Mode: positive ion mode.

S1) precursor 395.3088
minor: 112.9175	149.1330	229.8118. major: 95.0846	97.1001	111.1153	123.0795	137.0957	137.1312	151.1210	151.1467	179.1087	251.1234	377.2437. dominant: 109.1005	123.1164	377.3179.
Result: Low-mass fragments fit 151.1467 C11H19+, 137.1312 C10H17+, 137.0957 C9H13O+, 123.1164 C9H15+, 109.1005 C8H13+, 97.1001 C7H13+, 95.0846 C7H11+. RT 89.3 min.

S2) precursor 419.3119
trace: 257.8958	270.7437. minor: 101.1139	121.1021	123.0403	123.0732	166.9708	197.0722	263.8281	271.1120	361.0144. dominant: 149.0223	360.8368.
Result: Tentatively Diisononyl phthalate, CC(C)CCCCCCOC(=O)c1ccccc1C(=O)OCCCCCCC(C)C or a related isomer (C26H42O4, [M+H]+). RT 89.3 min.

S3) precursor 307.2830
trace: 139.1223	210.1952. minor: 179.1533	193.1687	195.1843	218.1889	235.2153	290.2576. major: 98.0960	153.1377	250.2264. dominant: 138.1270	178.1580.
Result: Tentatively CCC1CC(=NN=C2CC(C)(C)NC(C)(C)C2)CC(C)(C)N1 or a related isomer (C18H34N4, [M+H]+). (p = 0.51). RT 89.4 min.
Fragment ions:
98.0960 C6H12N+
138.1270 C9H16N+
139.1223 C8H15N2+
153.1377 C9H17N2+
178.1580 C12H20N+
179.1533 C11H19N2+
193.1687 C12H21N2+
195.1843 C12H23N2+
210.1952 C12H24N3+
218.1889 C15H24N+
235.2153 C15H27N2+
250.2264 C15H28N3+
290.2576 C18H32N3+
Chance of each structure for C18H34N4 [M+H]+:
CC1(C)CC(=NN=C2CC(C)(C)NC(C)(C)C2)CC(C)(C)N1: 22%
CCC1CC(=NN=C2CC(C)(C)NC(C)(C)C2)CC(C)(C)N1: 9%
none of these: 69%

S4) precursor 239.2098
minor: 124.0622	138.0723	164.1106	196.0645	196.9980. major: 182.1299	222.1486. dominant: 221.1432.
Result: Composition C14H27N2O+; not identified further. This scan alone may not settle the call. Some main peaks are unassigned, so the spectrum may be mixed. RT 89.6 min.

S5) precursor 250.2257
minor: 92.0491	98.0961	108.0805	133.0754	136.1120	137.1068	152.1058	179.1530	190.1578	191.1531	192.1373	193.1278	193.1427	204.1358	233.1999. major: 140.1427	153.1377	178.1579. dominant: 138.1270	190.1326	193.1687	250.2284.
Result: Low-mass fragments fit 153.1377 C9H17N2+, 140.1427 C9H18N+, 138.1270 C9H16N+, 137.1068 C8H13N2+, 108.0805 C7H10N+, 98.0961 C6H12N+, 92.0491 C6H6N+. RT 89.6 min.

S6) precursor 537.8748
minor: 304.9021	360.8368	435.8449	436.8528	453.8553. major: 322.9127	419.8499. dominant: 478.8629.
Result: Likely inorganic or metal-containing ion. (p = 0.80). RT 89.7 min.

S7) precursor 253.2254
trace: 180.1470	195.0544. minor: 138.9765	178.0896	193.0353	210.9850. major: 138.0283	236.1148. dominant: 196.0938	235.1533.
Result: Composition C15H29N2O+; not identified further. This scan alone may not settle the call. Some main peaks are unassigned, so the spectrum may be mixed. RT 89.9 min.

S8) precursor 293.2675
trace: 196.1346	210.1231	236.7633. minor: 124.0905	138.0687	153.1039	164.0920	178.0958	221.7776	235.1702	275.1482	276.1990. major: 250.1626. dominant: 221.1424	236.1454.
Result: Composition C17H33N4+; not identified further. This scan alone may not settle the call. Some main peaks are unassigned, so the spectrum may be mixed. RT 89.9 min.

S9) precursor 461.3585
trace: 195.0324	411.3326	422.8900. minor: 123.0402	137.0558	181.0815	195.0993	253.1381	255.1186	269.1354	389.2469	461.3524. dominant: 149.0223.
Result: Ion C29H49O4+, likely [M+H]+ of C29H48O4; structure open. Class: Benzene and substituted derivatives. (p = 0.79). RT 90.0 min.
Fragment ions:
149.0223 C8H5O3+
Chance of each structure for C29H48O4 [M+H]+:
1-O-decyl 2-O-undecyl benzene-1,2-dicarboxylate, CCCCCCCCCCCOC(=O)c1ccccc1C(=O)OCCCCCCCCCC: 20%
2-henicosoxycarbonylbenzoic acid, CCCCCCCCCCCCCCCCCCCCCOC(=O)c1ccccc1C(=O)O: 7%
none of these: 73%

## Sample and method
Sample origin: Mus musculus
This injection: method: LC-MS/MS lipidomics, HSS T3 column, Velos Orbitrap, positive mode; material: lung; strain: C57BL/6J
Dataset: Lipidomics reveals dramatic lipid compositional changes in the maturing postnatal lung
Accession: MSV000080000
